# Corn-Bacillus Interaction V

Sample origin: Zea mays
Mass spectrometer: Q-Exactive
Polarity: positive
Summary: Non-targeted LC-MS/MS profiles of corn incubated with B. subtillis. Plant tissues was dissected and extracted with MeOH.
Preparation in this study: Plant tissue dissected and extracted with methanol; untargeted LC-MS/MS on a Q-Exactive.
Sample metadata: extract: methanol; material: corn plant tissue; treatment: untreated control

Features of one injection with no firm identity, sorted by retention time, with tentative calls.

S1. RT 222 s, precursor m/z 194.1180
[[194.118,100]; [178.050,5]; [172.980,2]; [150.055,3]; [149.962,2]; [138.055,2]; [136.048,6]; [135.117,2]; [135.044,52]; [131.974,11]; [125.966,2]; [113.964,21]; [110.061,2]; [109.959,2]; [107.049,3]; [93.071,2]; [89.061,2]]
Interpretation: Tentative composition C11H16NO2+.
Assigned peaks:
- 107.049: C7H7O+ (C4H9NO lost)
- 135.044: C8H7O2+ (C3H9N lost)
- 135.117: C10H15+ (CHNO2 lost)
- 138.055: C7H8NO2+ (C4H8 lost)
- 150.055: C8H8NO2+ (C3H8 lost)
- 194.118: C11H16NO2+ precursor

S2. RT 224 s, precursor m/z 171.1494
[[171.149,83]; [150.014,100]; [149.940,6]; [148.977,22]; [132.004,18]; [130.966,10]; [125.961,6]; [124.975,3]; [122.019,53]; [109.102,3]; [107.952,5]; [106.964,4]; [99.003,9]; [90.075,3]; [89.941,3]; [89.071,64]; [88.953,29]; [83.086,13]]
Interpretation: Tentative composition C9H19N2O+. This spectrum alone may not be enough to confirm it. Much of the strong signal is not assigned to this ion.

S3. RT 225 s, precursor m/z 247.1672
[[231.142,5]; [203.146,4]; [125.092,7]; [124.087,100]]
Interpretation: Ion formula C12H19N6+; adduct and structure open. This scan alone may not settle the call.
Assigned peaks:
- 124.087: C6H10N3+

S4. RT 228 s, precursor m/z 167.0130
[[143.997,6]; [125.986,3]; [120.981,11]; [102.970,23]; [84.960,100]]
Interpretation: Probably not a sample metabolite as such: calcium adduct ion, CaC5H7N2O2+.

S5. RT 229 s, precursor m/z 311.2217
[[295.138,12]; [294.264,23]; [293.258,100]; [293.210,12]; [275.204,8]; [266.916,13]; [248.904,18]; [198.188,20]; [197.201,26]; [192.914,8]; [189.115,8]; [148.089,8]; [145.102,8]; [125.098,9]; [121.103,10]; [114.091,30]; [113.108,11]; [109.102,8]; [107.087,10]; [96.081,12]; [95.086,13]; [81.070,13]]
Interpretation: Ion formula C18H31O4+; adduct and structure open. This scan alone may not settle the call. Much of the strong signal is not assigned to this ion.

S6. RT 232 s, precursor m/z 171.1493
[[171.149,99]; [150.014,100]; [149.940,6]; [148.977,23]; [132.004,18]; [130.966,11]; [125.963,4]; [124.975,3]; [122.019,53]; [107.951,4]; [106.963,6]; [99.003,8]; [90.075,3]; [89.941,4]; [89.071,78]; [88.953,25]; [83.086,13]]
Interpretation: Tentative composition C9H19N2O+. This spectrum alone may not be enough to confirm it. Much of the strong signal is not assigned to this ion.

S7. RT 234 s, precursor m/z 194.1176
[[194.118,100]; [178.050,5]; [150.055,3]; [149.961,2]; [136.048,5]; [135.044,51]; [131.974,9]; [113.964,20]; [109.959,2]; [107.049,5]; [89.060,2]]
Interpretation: Tentative composition C11H16NO2+.
Assigned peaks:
- 107.049: C7H7O+ (C4H9NO lost)
- 135.044: C8H7O2+ (C3H9N lost)
- 150.055: C8H8NO2+ (C3H8 lost)
- 194.118: C11H16NO2+ precursor

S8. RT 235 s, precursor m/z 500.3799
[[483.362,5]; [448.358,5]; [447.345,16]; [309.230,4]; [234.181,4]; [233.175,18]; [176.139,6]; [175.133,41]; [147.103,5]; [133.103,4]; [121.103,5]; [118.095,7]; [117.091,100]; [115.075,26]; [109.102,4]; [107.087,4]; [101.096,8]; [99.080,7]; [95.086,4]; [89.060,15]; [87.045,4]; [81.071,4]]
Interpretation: [M+NH4]+ of C24H50O9; probably PPG (8), CC(O)COC(C)COC(C)COC(C)COC(C)COC(C)COC(C)COC(C)CO or a near isomer. Class: Organooxygen compounds. This scan alone may not settle the call.
Chance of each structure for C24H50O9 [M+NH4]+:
- PPG (8), CC(O)COC(C)COC(C)COC(C)COC(C)COC(C)COC(C)COC(C)CO, p=0.37
- CC(O)COC(C)COC(C)COC(C)COCC(C)OCC(C)OCC(C)OCC(C)O, p=0.09
- OCCCOCCCOCCCOCCCOCCCOCCCOCCCOCCCO, p=0.06
- something else, p=0.48
Assigned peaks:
- 81.071: C6H9+
- 89.060: C4H9O2+
- 95.086: C7H11+
- 99.080: C6H11O+
- 101.096: C6H13O+
- 115.075: C6H11O2+
- 117.091: C6H13O2+
- 175.133: C9H19O3+
- 233.175: C12H25O4+

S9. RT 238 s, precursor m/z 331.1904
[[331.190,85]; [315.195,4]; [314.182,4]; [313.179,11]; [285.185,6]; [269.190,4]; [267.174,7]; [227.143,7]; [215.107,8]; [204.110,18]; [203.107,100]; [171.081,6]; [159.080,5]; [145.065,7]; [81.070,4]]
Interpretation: Tentatively 15-Hydroxy-7-oxodehydroabietic acid, CC(C)(O)c1ccc2c(c1)C(=O)CC1C(C)(C(=O)O)CCCC21C (C20H26O4, [M+H]+). Class: Prenol lipids.
Chance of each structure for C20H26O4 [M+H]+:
- 15-Hydroxy-7-oxodehydroabietic acid, CC(C)(O)c1ccc2c(c1)C(=O)CC1C(C)(C(=O)O)CCCC21C, p=0.61
- something else, p=0.39
Assigned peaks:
- 145.065: C10H9O+
- 159.080: C11H11O+
- 171.081: C12H11O+
- 203.107: C13H15O2+
- 215.107: C14H15O2+
- 227.143: C16H19O+
- 267.174: C19H23O+ (CH2O2 + H2O lost)
- 285.185: C19H25O2+ (CH2O2 lost)
- 313.179: C20H25O3+ (H2O lost)
- 331.190: C20H27O4+ precursor

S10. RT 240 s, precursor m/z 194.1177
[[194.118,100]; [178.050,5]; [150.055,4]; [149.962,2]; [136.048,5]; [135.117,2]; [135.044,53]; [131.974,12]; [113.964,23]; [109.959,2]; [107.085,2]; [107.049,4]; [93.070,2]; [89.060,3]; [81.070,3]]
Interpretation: Tentative composition C11H16NO2+.
Assigned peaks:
- 81.070: C6H9+
- 93.070: C7H9+
- 107.049: C7H7O+ (C4H9NO lost)
- 135.044: C8H7O2+ (C3H9N lost)
- 150.055: C8H8NO2+ (C3H8 lost)
- 194.118: C11H16NO2+ precursor

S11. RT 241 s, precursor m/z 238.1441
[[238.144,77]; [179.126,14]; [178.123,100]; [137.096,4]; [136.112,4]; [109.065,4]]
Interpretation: Ion C13H20NO3+, likely [M+H]+ of C13H19NO3; structure open.
Assigned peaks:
- 136.112: C9H14N+
- 178.123: C11H16NO+ (C2H4O2 lost)
- 238.144: C13H20NO3+ precursor

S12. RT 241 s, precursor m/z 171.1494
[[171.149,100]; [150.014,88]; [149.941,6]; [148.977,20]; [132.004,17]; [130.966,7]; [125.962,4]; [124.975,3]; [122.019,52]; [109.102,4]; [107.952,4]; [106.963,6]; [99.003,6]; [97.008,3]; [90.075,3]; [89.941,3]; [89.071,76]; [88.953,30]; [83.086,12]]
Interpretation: Tentative composition C9H19N2O+. This spectrum alone may not be enough to confirm it. Much of the strong signal is not assigned to this ion.

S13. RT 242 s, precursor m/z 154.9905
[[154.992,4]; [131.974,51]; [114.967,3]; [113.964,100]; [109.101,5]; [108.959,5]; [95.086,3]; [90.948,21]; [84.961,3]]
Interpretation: Reads as inorganic or metal-containing ion.

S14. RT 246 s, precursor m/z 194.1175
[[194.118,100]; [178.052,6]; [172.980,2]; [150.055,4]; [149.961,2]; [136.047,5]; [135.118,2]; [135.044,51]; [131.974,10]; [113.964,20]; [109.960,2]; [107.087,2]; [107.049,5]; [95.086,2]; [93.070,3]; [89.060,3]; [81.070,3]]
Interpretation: Tentative composition C11H16NO2+.
Assigned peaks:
- 81.070: C6H9+
- 93.070: C7H9+
- 107.049: C7H7O+ (C4H9NO lost)
- 135.044: C8H7O2+ (C3H9N lost)
- 150.055: C8H8NO2+ (C3H8 lost)
- 194.118: C11H16NO2+ precursor

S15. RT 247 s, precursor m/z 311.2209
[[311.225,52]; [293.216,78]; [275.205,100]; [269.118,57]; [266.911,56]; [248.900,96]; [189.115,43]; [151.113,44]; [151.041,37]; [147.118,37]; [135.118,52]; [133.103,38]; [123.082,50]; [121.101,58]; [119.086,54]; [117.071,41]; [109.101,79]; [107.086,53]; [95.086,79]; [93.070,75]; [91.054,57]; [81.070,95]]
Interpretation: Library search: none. No confident formula. Small ions: 121.101 C9H13+, 119.086 C9H11+, 109.101 C8H13+, 107.086 C8H11+, 95.086 C7H11+, 93.070 C7H9+, 91.054 C7H7+, 81.070 C6H9+. Often a marker: 91.054 (benzyl or tropylium); isomers are possible.

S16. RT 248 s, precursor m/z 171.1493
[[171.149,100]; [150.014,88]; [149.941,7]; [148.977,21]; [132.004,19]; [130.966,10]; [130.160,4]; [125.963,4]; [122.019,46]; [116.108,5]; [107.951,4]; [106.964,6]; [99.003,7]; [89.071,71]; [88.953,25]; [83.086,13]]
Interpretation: Tentative composition C9H19N2O+. May be an in-source fragment. Much of the strong signal is not assigned to this ion.

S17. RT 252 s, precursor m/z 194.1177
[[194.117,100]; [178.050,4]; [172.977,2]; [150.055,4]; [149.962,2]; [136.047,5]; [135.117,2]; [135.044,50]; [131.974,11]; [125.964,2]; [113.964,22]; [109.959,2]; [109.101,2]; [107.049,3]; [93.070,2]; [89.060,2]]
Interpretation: Tentative composition C11H16NO2+.
Assigned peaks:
- 107.049: C7H7O+ (C4H9NO lost)
- 135.044: C8H7O2+ (C3H9N lost)
- 150.055: C8H8NO2+ (C3H8 lost)
- 194.117: C11H16NO2+ precursor

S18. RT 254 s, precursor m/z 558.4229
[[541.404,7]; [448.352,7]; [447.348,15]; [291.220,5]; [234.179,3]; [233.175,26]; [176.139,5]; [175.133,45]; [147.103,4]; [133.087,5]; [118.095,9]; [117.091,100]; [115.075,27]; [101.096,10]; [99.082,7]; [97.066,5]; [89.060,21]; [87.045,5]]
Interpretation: Tentatively PPG (9), CC(O)COC(C)COC(C)COC(C)COC(C)COC(C)COC(C)COC(C)COC(C)CO (C27H56O10, [M+NH4]+). Class: Organooxygen compounds.
Chance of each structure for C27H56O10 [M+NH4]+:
- PPG (9), CC(O)COC(C)COC(C)COC(C)COC(C)COC(C)COC(C)COC(C)COC(C)CO, p=0.65
- something else, p=0.35
Assigned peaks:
- 87.045: C4H7O2+
- 89.060: C4H9O2+
- 97.066: C6H9O+
- 101.096: C6H13O+
- 115.075: C6H11O2+
- 117.091: C6H13O2+
- 175.133: C9H19O3+
- 233.175: C12H25O4+

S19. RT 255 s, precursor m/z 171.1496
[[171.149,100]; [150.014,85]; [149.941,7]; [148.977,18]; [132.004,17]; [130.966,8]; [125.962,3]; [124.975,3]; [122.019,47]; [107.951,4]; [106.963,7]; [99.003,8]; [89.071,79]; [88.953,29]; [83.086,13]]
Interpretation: Tentative composition C9H19N2O+. This spectrum alone may not be enough to confirm it. Much of the strong signal is not assigned to this ion.

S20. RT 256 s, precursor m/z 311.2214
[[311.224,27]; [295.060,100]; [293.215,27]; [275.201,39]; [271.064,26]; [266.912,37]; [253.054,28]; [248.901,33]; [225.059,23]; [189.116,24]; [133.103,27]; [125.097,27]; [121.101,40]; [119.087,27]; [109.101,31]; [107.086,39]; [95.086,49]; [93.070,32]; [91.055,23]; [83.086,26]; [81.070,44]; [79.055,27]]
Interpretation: Ion formula C18H31O4+; adduct and structure open. This scan alone may not settle the call.

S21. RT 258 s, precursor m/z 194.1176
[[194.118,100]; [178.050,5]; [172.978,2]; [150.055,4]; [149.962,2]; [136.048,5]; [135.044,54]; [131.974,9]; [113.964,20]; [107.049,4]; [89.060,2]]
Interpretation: Tentative composition C11H16NO2+.
Assigned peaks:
- 107.049: C7H7O+ (C4H9NO lost)
- 135.044: C8H7O2+ (C3H9N lost)
- 150.055: C8H8NO2+ (C3H8 lost)
- 194.118: C11H16NO2+ precursor

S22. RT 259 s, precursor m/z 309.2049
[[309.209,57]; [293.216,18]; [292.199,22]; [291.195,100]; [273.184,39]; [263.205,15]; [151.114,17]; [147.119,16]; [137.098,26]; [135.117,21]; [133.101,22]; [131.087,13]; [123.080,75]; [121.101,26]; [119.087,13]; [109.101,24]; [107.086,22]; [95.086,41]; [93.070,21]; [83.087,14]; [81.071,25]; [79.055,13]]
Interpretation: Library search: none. Candidate ion formulas, none certain: C18H29O4+ (59% of fragment height). Under C18H29O4+: peaks explained: 291.195 C18H27O3+, 273.184 C18H25O2+, 135.117 C10H15+, 133.101 C10H13+, 123.080 C8H11O+, 121.101 C9H13+, 109.101 C8H13+, 107.086 C8H11+, 95.086 C7H11+, 93.070 C7H9+, 81.071 C6H9+, 79.055 C6H7+. Mass differences fit H2O to 291.195, 2 H2O to 273.184.
